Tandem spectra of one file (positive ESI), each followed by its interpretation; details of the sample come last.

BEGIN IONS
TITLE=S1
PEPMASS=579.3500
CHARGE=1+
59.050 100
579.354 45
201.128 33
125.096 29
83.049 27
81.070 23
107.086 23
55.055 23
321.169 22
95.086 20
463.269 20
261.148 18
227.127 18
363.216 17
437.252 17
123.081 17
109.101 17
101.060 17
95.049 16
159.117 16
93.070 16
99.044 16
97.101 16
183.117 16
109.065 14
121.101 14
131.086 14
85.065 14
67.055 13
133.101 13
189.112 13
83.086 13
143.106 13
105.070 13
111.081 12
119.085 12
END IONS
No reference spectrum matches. Candidate ion formulas, none certain: C32H51O9+ (100% of fragment height). Low-mass fragments fit 109.101 C8H13+, 107.086 C8H11+, 95.086 C7H11+, 95.049 C6H7O+, 83.049 C5H7O+, 81.070 C6H9+, 59.050 C3H7O+, 55.055 C4H7+. Retention time: 3.4 min.

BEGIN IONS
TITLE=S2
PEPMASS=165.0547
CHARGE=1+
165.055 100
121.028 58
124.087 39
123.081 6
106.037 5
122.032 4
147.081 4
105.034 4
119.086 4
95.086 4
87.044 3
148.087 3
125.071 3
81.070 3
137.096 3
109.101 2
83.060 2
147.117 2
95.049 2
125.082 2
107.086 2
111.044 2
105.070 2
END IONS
Best ion formula, uncertain: C9H9O3+. Confidence 0.67. Retention time: 3.4 min.

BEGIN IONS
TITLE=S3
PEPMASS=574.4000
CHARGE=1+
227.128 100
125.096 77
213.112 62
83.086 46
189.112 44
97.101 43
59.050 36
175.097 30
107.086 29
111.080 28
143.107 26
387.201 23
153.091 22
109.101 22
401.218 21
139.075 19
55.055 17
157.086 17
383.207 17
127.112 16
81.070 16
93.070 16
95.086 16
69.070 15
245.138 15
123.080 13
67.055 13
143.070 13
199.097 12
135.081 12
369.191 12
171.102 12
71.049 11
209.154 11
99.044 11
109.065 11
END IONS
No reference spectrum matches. Candidate ion formulas, none certain: C32H58NNaO4P+ (92% of fragment height). Low-mass fragments fit 109.101 C8H13+, 107.086 C8H11+, 97.101 C7H13+, 93.070 C7H9+, 83.086 C6H11+, 81.070 C6H9+, 59.050 C3H7O+, 55.055 C4H7+. Retention time: 3.4 min.

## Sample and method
Source: Homo sapiens
MS platform: Q Exactive
Study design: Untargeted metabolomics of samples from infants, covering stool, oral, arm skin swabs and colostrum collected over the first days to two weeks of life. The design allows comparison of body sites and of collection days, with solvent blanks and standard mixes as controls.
Time: day 1
Material: feces
Extract: ethanol-water (9:1)
Method: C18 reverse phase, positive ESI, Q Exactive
